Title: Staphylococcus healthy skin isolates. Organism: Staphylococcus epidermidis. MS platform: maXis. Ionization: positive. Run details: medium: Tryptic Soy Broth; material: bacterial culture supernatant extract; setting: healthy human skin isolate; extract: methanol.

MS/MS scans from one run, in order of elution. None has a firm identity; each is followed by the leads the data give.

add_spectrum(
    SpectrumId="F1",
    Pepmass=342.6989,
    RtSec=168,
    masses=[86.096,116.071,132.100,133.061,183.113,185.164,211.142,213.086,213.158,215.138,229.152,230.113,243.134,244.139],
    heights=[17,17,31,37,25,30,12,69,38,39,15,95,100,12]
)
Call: Fragments with one fitting formula: 116.071 C5H10NO2+, 86.096 C5H12N+. No formula scored well. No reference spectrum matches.

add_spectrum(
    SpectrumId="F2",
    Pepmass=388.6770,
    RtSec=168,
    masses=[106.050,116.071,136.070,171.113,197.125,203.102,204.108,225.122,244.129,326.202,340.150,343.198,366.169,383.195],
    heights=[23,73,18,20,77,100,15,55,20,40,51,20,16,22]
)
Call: Fragments with one fitting formula: 116.071 C5H10NO2+. No formula scored well. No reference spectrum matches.

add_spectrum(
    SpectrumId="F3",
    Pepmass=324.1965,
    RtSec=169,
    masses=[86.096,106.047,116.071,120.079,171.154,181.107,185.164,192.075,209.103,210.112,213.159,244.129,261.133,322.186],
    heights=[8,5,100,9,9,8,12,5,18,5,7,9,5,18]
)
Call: Fragments with one fitting formula: 116.071 C5H10NO2+, 86.096 C5H12N+. No formula scored well. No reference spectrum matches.

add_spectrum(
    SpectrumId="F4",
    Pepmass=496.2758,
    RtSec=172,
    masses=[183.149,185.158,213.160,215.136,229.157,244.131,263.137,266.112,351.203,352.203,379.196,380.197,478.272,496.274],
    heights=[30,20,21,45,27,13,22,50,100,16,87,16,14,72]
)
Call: Ion C23H38N5O7+, likely [M+H]+ of C23H37N5O7; structure open. Likely class: Polypeptides. A better scan would help confirm this. Confidence 0.90.
Annotated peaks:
  183.149 = C10H19N2O+
  213.160 = C11H21N2O2+
  379.196 = C18H27N4O5+
  496.274 = C23H38N5O7+ (precursor)
Candidates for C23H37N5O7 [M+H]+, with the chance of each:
  CCC(C)C(NC(=O)C1CCCN1C(=O)CNC(=O)C1CCC(=O)N1)C(=O)NC(C(=O)O)C(C)C (in silico) 0.12
  CC(C)CC(NC(=O)C1CCCN1C(=O)CNC(=O)C1CCC(=O)N1)C(=O)NC(C(=O)O)C(C)C (in silico) 0.03
  other 0.85

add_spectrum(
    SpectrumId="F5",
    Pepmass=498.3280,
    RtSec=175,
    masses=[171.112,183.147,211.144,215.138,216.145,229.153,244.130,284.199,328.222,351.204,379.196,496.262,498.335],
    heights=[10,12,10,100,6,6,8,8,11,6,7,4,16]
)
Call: Ion C24H44N5O6+, likely [M+H]+ of C24H43N5O6; structure open. Confidence 0.83.
Annotated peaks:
  171.112 = C8H15N2O2+
  211.144 = C11H19N2O2+
  215.138 = C10H19N2O3+
  216.145 = C8H18N5O2+
  229.153 = C11H21N2O3+
  284.199 = C14H26N3O3+

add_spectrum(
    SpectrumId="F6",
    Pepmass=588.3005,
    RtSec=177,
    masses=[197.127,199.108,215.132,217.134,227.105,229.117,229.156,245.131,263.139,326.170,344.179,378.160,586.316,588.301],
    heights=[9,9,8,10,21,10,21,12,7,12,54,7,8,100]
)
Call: Ion C29H42N5O8+, likely [M+H]+ of C29H41N5O8; structure open. A better scan would help confirm this. Confidence 0.86.
Annotated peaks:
  197.127 = C10H17N2O2+
  199.108 = C9H15N2O3+
  217.134 = C13H17N2O+
  229.117 = C10H17N2O4+
  229.156 = C11H21N2O3+
  263.139 = C14H19N2O3+
  378.160 = C13H24N5O8+
  588.301 = C29H42N5O8+ (precursor)

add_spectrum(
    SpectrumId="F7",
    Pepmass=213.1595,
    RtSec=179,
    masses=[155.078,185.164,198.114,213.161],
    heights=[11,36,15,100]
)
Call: Ion C11H21N2O2+, likely [M+H]+ of C11H20N2O2; structure open. Confidence 0.77.
Annotated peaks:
  185.164 = C10H21N2O+ loss of CO
  213.161 = C11H21N2O2+ (precursor)
Candidates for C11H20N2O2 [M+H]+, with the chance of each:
  3-(2-methylpropyl)-6-propylpiperazine-2,5-dione, CCCC1NC(=O)C(CC(C)C)NC1=O 0.06
  3-[(2S)-butan-2-yl]-6-propan-2-ylpiperazine-2,5-dione, CCC(C)C1NC(=O)C(C(C)C)NC1=O 0.04
  other 0.90

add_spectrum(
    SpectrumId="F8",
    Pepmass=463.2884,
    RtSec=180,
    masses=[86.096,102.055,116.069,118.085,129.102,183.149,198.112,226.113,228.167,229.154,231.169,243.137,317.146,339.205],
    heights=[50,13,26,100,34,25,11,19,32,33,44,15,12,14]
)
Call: Best ion formula, uncertain: C22H40N4NaO5+. Another ion of the same compound would help confirm this. Confidence 0.69.
Annotated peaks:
  86.096 = C5H12N+
  102.055 = C4H8NO2+
  116.069 = C5H10NO2+
  118.085 = C5H12NO2+
  129.102 = C6H13N2O+
  183.149 = C10H19N2O+
  228.167 = C9H23N3NaO2+
  317.146 = C15H22N2NaO4+

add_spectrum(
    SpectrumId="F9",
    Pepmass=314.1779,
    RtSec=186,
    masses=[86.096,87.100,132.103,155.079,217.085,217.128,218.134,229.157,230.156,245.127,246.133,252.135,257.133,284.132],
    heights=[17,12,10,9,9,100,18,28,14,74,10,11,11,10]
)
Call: Fragments with one fitting formula: 132.103 C6H14NO2+, 86.096 C5H12N+. No formula scored well. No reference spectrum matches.

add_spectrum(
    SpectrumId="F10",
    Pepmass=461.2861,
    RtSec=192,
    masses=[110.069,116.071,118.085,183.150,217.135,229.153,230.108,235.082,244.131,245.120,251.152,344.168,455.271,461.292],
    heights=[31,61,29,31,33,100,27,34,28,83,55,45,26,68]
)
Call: Fragments with one fitting formula: 118.085 C5H12NO2+, 116.071 C5H10NO2+. No formula scored well. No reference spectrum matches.

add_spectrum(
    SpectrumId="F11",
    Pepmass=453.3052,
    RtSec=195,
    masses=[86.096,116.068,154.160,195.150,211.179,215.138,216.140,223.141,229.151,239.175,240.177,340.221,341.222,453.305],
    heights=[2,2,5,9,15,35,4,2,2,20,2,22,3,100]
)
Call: Ion C23H41N4O5+, likely [M+H]+ of C23H40N4O5; structure open. Confidence 0.74.
Annotated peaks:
  86.096 = C5H12N+
  154.160 = C10H20N+
  195.150 = C11H19N2O+
  211.179 = C12H23N2O+
  215.138 = C10H19N2O3+
  223.141 = C7H19N4O4+
  239.175 = C13H23N2O2+
  340.221 = C17H30N3O4+
  453.305 = C23H41N4O5+ (precursor)

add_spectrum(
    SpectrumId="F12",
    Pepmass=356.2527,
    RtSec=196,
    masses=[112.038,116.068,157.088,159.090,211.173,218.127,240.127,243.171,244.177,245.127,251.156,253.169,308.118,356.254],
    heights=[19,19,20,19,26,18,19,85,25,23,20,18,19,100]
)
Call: The ion is C18H34N3O4+. A better scan would help confirm this.

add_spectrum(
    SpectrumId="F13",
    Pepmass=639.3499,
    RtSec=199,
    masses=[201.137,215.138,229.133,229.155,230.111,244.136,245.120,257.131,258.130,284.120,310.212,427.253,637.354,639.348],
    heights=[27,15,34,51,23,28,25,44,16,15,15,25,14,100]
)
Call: Ion C33H47N6O7+, likely [M+H]+ of C33H46N6O7; structure open. A better scan would help confirm this. Confidence 0.73.
Annotated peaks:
  215.138 = C10H19N2O3+
  229.133 = C14H17N2O+
  229.155 = C11H21N2O3+
  639.348 = C33H47N6O7+ (precursor)

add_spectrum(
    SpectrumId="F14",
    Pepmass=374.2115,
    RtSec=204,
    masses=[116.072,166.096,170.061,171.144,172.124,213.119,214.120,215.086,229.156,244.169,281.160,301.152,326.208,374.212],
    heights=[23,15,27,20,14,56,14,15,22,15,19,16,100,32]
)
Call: Precursor loses CH4S to 326.208. Fragments with one fitting formula: 116.072 C5H10NO2+. No formula scored well. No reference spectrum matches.

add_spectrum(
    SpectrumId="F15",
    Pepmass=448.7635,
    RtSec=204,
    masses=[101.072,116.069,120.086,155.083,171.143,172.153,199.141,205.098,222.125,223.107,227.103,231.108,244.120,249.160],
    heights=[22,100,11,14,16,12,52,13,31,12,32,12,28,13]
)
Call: Fragments with one fitting formula: 116.069 C5H10NO2+, 101.072 C4H9N2O+. No formula scored well. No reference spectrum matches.

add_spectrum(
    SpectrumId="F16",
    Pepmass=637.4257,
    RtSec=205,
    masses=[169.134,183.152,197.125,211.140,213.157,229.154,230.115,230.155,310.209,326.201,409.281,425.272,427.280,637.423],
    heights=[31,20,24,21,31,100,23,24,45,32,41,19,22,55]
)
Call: Ion C32H57N6O7+, likely [M+H]+ of C32H56N6O7; structure open. Confidence 0.79.
Annotated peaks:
  169.134 = C9H17N2O+
  197.125 = C5H17N4O4+
  211.140 = C6H19N4O4+
  229.154 = C11H21N2O3+
  326.201 = C11H28N5O6+
  409.281 = C21H37N4O4+
  637.423 = C32H57N6O7+ (precursor)

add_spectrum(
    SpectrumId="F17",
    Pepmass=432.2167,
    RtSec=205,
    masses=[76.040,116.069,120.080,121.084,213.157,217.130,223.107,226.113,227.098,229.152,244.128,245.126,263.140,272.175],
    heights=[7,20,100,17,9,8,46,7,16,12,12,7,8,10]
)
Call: Fragments with one fitting formula: 116.069 C5H10NO2+, 76.040 C2H6NO2+. No formula scored well. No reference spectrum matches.

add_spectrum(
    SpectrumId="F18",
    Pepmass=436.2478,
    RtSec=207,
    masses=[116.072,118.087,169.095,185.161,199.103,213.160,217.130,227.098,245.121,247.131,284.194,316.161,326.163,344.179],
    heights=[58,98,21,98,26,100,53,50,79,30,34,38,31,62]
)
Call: Fragments with one fitting formula: 118.087 C5H12NO2+, 116.072 C5H10NO2+. No formula scored well. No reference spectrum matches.

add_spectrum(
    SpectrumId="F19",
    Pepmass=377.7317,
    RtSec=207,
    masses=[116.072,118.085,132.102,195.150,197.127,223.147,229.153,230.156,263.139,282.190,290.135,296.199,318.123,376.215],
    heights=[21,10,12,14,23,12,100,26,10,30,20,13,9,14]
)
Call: Fragments with one fitting formula: 118.085 C5H12NO2+, 116.072 C5H10NO2+. No formula scored well. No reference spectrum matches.

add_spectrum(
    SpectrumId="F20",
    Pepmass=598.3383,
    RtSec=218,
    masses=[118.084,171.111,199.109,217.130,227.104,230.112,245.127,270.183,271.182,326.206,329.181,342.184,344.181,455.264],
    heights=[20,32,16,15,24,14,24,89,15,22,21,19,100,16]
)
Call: Fragments with one fitting formula: 118.084 C5H12NO2+. No formula scored well. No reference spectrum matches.

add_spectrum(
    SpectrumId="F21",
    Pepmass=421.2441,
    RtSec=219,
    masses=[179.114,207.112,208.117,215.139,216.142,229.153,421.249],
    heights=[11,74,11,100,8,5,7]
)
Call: Ion C21H33N4O5+, likely [M+H]+ of C21H32N4O5; structure open. Likely class: Carboxylic acids and derivatives. Confidence 0.81.
Annotated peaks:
  179.114 = C5H15N4O3+
  207.112 = C11H15N2O2+
  215.139 = C10H19N2O3+
  229.153 = C11H21N2O3+

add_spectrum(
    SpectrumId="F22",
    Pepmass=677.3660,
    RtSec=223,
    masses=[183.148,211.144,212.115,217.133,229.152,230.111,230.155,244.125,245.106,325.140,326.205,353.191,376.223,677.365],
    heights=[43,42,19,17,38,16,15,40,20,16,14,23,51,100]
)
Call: Ion C36H49N6O7+, likely [M+H]+ of C36H48N6O7; structure open. Likely class: Polypeptides. A better scan would help confirm this. Confidence 0.87.
Annotated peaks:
  183.148 = C10H19N2O+
  211.144 = C11H19N2O2+
  217.133 = C13H17N2O+
  229.152 = C11H21N2O3+
  244.125 = C5H18N5O6+
  677.365 = C36H49N6O7+ (precursor)

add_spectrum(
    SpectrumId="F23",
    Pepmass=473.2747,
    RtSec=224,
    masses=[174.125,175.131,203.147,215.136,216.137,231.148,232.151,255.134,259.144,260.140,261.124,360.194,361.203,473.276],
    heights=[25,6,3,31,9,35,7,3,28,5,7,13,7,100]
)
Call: Best ion formula, uncertain: C25H37N4O5+. Confidence 0.78.
Annotated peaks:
  231.148 = C14H19N2O+
  255.134 = C12H19N2O4+
  259.144 = C15H19N2O2+
  261.124 = C14H17N2O3+
  473.276 = C25H37N4O5+ (precursor)

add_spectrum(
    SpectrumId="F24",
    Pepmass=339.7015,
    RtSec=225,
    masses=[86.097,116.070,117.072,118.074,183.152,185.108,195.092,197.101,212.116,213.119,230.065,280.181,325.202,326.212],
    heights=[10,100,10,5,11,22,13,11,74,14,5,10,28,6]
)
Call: Fragments with one fitting formula: 116.070 C5H10NO2+, 86.097 C5H12N+. No formula scored well. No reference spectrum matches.

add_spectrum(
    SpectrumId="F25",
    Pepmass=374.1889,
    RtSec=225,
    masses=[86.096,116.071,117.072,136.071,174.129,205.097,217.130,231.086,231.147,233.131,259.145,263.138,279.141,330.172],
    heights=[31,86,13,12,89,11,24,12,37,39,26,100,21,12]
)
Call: Fragments with one fitting formula: 116.071 C5H10NO2+, 86.096 C5H12N+. No formula scored well. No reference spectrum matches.

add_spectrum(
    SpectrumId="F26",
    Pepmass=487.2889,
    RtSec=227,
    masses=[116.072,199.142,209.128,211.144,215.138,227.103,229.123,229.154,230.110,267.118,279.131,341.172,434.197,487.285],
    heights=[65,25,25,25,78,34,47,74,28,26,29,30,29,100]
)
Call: Ion C26H39N4O5+, likely [M+H]+ of C26H38N4O5; structure open. A better scan would help confirm this. Confidence 0.73.
Annotated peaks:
  116.072 = C5H10NO2+
  199.142 = C10H19N2O2+
  209.128 = C11H17N2O2+
  211.144 = C11H19N2O2+
  215.138 = C10H19N2O3+
  227.103 = C10H15N2O4+
  229.123 = C15H17O2+
  229.154 = C11H21N2O3+
  230.110 = C9H16N3O4+
  267.118 = C21H15+
  279.131 = C14H19N2O4+
  341.172 = C21H25O4+
  487.285 = C26H39N4O5+ (precursor)

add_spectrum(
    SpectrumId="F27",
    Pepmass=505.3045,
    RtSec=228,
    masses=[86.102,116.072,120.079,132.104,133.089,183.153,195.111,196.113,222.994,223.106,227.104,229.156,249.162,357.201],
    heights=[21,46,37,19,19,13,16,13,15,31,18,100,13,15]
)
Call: Fragments with one fitting formula: 132.104 C6H14NO2+, 116.072 C5H10NO2+. No formula scored well. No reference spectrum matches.

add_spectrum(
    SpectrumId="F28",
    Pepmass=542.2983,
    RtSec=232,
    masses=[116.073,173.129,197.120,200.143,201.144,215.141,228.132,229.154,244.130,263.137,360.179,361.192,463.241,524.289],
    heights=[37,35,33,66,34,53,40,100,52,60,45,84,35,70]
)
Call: Precursor loses H2O to 524.289. No formula scored well. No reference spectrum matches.

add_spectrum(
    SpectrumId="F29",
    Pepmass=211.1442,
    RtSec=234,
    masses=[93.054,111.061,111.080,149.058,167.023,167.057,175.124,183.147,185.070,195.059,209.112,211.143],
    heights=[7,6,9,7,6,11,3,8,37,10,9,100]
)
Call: Best ion formula, uncertain: C11H19N2O2+. A better scan would help confirm this.
